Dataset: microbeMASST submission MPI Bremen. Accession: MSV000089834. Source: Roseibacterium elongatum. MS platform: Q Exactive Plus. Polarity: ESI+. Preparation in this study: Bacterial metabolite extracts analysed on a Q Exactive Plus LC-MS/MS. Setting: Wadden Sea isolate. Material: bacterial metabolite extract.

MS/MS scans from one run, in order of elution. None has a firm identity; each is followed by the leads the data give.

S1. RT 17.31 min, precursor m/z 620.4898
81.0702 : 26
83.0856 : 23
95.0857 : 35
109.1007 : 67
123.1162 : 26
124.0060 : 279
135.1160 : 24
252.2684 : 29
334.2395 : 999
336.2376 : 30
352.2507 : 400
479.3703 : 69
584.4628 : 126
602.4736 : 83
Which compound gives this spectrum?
[M+H]+ of C34H69NO6S; a weak lead is Sulfobacin A, CC(C)CCCCCCCCCCCC(O)CC(=O)NC(CS(=O)(=O)O)C(O)CCCCCCCCCCCC(C)C or something close to it.
Candidates for C34H69NO6S [M+H]+, with the chance of each: Sulfobacin A, CC(C)CCCCCCCCCCCC(O)CC(=O)NC(CS(=O)(=O)O)C(O)CCCCCCCCCCCC(C)C, p=0.54 | CCCCCCCCCCCCCCCC(O)C(=O)NC(CS(=O)(=O)O)C(O)CCCCCCCCCCCCCC, p=0.09 | other, p=0.37
Peak assignments: m/z 352.2507 C17H38NO4S+ | m/z 334.2395 C17H36NO3S+ | m/z 124.0060 C2H6NO3S+ | m/z 109.1007 C8H13+

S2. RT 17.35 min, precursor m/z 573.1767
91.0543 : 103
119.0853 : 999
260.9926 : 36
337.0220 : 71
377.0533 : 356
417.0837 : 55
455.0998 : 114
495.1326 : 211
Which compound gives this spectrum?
Mass differences fit C6H6 to 495.1326. Small ions: 119.0853 C9H11+, 91.0543 C7H7+.

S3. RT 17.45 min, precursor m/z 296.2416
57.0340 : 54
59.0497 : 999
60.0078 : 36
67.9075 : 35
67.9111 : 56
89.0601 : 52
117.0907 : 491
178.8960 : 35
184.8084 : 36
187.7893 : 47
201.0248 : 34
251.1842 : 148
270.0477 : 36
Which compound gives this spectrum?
Ion C14H34NO5+, likely [M+NH4]+ of C14H30O5; structure open.
Candidates for C14H30O5 [M+NH4]+, with the chance of each: CCOCC(C)OCC(C)OCC(C)OCC(C)O, p=0.27 | 2-[2-[2-(2-ethoxypropoxy)propoxy]propoxy]propan-1-ol, CCOC(C)COC(C)COC(C)COC(C)CO, p=0.08 | CCOCCCOCCCOCCCOCCCO (in silico), p=0.03 | other, p=0.62
Peak assignments: m/z 251.1842 C12H27O5+ loss of C2H7N | m/z 117.0907 C6H13O2+ | m/z 89.0601 C4H9O2+ | m/z 59.0497 C3H7O+ | m/z 57.0340 C3H5O+

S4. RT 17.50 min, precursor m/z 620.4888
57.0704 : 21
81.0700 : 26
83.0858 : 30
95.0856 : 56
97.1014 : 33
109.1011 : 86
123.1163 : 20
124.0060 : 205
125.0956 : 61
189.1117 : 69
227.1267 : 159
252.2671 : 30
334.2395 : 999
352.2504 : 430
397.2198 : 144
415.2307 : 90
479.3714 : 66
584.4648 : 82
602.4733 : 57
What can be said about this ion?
[M+H]+ of C34H69NO6S; a weak lead is Sulfobacin A, CC(C)CCCCCCCCCCCC(O)CC(=O)NC(CS(=O)(=O)O)C(O)CCCCCCCCCCCC(C)C or something close to it.
Candidates for C34H69NO6S [M+H]+, with the chance of each: Sulfobacin A, CC(C)CCCCCCCCCCCC(O)CC(=O)NC(CS(=O)(=O)O)C(O)CCCCCCCCCCCC(C)C, p=0.52 | CCCCCCCCCCCCCCCC(O)C(=O)NC(CS(=O)(=O)O)C(O)CCCCCCCCCCCCCC, p=0.09 | other, p=0.39
Peak assignments: m/z 352.2504 C17H38NO4S+ | m/z 334.2395 C17H36NO3S+ | m/z 227.1267 C12H19O4+ | m/z 189.1117 C9H17O4+ | m/z 125.0956 C8H13O+ | m/z 124.0060 C2H6NO3S+ | m/z 109.1011 C8H13+ | m/z 95.0856 C7H11+

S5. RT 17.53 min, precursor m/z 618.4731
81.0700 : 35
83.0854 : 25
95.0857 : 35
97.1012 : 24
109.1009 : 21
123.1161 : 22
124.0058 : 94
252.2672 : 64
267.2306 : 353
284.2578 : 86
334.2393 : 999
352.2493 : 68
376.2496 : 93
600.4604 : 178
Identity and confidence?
Ion C34H68NO6S+, likely [M+H]+ of C34H67NO6S; structure open.
Candidates for C34H67NO6S [M+H]+, with the chance of each: CC(C)CCCCCCCCCCCC(=O)CC(=O)NC(CS(=O)(=O)O)C(O)CCCCCCCCCCCC(C)C (in silico), p=0.10 | other, p=0.90
Peak assignments: m/z 376.2496 C19H38NO4S+ | m/z 334.2393 C17H36NO3S+ | m/z 284.2578 C17H34NO2+ | m/z 267.2306 C17H31O2+ | m/z 124.0058 C2H6NO3S+

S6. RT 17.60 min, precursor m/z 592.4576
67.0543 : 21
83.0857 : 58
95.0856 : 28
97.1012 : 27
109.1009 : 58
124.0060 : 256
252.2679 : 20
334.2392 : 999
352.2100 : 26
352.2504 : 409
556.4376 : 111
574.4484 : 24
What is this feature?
Ion C32H66NO6S+, likely [M+H]+ of C32H65NO6S; structure open.

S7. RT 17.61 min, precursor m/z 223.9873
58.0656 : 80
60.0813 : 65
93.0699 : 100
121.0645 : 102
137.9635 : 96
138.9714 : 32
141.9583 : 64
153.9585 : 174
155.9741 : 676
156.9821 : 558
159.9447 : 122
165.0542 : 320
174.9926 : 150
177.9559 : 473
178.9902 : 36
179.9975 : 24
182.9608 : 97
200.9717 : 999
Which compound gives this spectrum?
Likely inorganic or metal-containing ion.

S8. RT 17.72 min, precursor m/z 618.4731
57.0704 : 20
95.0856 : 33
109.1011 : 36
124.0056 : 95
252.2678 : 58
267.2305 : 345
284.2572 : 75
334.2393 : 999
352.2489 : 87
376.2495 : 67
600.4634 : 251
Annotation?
Ion C34H68NO6S+, likely [M+H]+ of C34H67NO6S; structure open. Likely class: Fatty Acyls.
Candidates for C34H67NO6S [M+H]+, with the chance of each: CC(C)CCCCCCCCCCCC(=O)CC(=O)NC(CS(=O)(=O)O)C(O)CCCCCCCCCCCC(C)C (in silico), p=0.10 | other, p=0.90
Peak assignments: m/z 600.4634 C34H66NO5S+ loss of H2O | m/z 334.2393 C17H36NO3S+ | m/z 284.2572 C17H34NO2+ | m/z 267.2305 C17H31O2+ | m/z 252.2678 C17H34N+ | m/z 124.0056 C2H6NO3S+

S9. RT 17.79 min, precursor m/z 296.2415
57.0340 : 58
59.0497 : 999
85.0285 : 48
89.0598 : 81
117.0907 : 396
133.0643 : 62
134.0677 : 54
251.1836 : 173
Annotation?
Ion C14H34NO5+, likely [M+NH4]+ of C14H30O5; structure open.
Candidates for C14H30O5 [M+NH4]+, with the chance of each: CCOCC(C)OCC(C)OCC(C)OCC(C)O, p=0.27 | 2-[2-[2-(2-ethoxypropoxy)propoxy]propoxy]propan-1-ol, CCOC(C)COC(C)COC(C)COC(C)CO, p=0.08 | CCOCCCOCCCOCCCOCCCO (in silico), p=0.03 | other, p=0.62
Peak assignments: m/z 117.0907 C6H13O2+ | m/z 89.0598 C4H9O2+ | m/z 85.0285 C4H5O2+ | m/z 59.0497 C3H7O+ | m/z 57.0340 C3H5O+

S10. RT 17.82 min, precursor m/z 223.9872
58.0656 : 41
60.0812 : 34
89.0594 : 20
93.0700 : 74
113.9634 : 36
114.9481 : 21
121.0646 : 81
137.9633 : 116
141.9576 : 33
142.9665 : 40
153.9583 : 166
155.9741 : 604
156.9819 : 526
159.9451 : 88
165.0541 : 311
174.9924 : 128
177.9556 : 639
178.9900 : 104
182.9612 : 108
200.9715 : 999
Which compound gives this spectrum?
Likely inorganic or metal-containing ion.

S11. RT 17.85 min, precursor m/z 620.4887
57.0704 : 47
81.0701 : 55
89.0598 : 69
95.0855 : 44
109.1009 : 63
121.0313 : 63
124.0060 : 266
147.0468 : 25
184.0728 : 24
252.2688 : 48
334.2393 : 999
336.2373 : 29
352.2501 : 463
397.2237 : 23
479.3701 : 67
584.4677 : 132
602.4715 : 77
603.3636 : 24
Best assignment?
[M+H]+ of C34H69NO6S; a weak lead is Sulfobacin A, CC(C)CCCCCCCCCCCC(O)CC(=O)NC(CS(=O)(=O)O)C(O)CCCCCCCCCCCC(C)C or something close to it. Likely class: Fatty Acyls.
Candidates for C34H69NO6S [M+H]+, with the chance of each: Sulfobacin A, CC(C)CCCCCCCCCCCC(O)CC(=O)NC(CS(=O)(=O)O)C(O)CCCCCCCCCCCC(C)C, p=0.54 | CCCCCCCCCCCCCCCC(O)C(=O)NC(CS(=O)(=O)O)C(O)CCCCCCCCCCCCCC, p=0.09 | other, p=0.37
Peak assignments: m/z 584.4677 C34H66NO4S+ loss of 2 H2O | m/z 352.2501 C17H38NO4S+ | m/z 334.2393 C17H36NO3S+ | m/z 252.2688 C17H34N+ | m/z 124.0060 C2H6NO3S+ | m/z 121.0313 C4H9O2S+ | m/z 109.1009 C8H13+ | m/z 95.0855 C7H11+ | m/z 81.0701 C6H9+ | m/z 57.0704 C4H9+

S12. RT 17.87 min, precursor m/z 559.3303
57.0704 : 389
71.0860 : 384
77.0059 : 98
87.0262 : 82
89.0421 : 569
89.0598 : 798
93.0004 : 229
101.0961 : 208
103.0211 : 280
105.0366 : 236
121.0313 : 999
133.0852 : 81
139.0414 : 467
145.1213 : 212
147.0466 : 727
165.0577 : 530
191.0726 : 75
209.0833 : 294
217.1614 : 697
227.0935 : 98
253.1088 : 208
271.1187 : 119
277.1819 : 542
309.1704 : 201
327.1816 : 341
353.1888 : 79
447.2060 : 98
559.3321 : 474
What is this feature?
Small ions: 101.0961 C6H13O+, 89.0598 C4H9O2+, 71.0860 C5H11+, 57.0704 C4H9+. Possible markers: 89.0598 (polyethylene glycol unit).

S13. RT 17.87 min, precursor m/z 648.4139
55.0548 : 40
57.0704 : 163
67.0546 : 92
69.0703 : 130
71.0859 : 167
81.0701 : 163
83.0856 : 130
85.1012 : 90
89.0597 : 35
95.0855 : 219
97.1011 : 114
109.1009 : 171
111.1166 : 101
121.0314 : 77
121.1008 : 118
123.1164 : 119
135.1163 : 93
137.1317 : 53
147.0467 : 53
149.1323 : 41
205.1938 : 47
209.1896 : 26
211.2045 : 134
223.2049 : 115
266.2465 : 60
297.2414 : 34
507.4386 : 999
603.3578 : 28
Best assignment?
Small ions: 137.1317 C10H17+, 135.1163 C10H15+, 121.1008 C9H13+, 111.1166 C8H15+, 109.1009 C8H13+, 97.1011 C7H13+, 95.0855 C7H11+, 85.1012 C6H13+, 83.0856 C6H11+, 81.0701 C6H9+, 71.0859 C5H11+, 69.0703 C5H9+, 67.0546 C5H7+, 57.0704 C4H9+.

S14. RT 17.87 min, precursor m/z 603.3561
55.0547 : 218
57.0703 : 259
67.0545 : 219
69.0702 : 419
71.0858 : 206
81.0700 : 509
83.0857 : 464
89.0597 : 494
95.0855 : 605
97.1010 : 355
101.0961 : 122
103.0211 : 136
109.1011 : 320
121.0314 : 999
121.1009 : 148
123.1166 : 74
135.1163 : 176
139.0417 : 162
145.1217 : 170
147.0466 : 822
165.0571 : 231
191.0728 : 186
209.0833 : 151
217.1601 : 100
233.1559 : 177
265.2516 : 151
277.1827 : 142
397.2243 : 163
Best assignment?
Small ions: 135.1163 C10H15+, 121.1009 C9H13+, 109.1011 C8H13+, 101.0961 C6H13O+, 97.1010 C7H13+, 95.0855 C7H11+, 89.0597 C4H9O2+, 83.0857 C6H11+, 81.0700 C6H9+, 71.0858 C5H11+, 69.0702 C5H9+, 67.0545 C5H7+, 57.0703 C4H9+, 55.0547 C4H7+. Possible markers: 89.0597 (polyethylene glycol unit).

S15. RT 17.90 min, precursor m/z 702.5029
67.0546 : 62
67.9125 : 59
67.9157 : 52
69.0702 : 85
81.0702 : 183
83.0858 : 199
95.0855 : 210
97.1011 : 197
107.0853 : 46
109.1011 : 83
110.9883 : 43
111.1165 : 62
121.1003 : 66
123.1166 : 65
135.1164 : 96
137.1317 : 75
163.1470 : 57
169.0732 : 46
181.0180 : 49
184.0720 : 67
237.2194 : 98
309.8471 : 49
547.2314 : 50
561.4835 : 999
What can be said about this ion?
Ion formula C38H73NO8P+; adduct and structure open.

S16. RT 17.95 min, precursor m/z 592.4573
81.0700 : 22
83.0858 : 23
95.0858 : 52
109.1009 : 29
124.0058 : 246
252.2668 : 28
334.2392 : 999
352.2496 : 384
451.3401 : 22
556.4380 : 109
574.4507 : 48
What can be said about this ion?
Ion C32H66NO6S+, likely [M+H]+ of C32H65NO6S; structure open.

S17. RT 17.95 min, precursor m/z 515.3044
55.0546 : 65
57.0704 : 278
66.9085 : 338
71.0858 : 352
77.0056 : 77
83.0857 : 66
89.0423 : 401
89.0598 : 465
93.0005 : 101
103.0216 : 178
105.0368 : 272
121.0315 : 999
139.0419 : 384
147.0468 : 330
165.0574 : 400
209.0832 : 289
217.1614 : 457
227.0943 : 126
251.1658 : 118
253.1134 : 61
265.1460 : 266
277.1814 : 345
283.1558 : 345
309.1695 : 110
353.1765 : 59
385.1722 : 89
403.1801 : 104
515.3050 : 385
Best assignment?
Small ions: 89.0598 C4H9O2+, 83.0857 C6H11+, 71.0858 C5H11+, 57.0704 C4H9+, 55.0546 C4H7+. Possible markers: 89.0598 (polyethylene glycol unit).

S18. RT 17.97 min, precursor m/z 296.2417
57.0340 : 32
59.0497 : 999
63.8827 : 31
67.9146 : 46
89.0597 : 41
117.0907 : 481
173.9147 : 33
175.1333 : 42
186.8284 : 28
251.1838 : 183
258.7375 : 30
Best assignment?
Ion C14H34NO5+, likely [M+NH4]+ of C14H30O5; structure open.
Candidates for C14H30O5 [M+NH4]+, with the chance of each: CCOCC(C)OCC(C)OCC(C)OCC(C)O, p=0.27 | 2-[2-[2-(2-ethoxypropoxy)propoxy]propoxy]propan-1-ol, CCOC(C)COC(C)COC(C)COC(C)CO, p=0.08 | CCOCCCOCCCOCCCOCCCO (in silico), p=0.03 | other, p=0.62
Peak assignments: m/z 117.0907 C6H13O2+ | m/z 89.0597 C4H9O2+ | m/z 59.0497 C3H7O+

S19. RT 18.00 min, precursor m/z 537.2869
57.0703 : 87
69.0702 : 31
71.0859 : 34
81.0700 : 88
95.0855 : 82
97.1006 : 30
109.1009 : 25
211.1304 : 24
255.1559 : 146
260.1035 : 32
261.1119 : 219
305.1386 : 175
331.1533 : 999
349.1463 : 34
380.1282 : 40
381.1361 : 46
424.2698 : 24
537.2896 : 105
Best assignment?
Small ions: 95.0855 C7H11+, 81.0700 C6H9+, 57.0703 C4H9+.
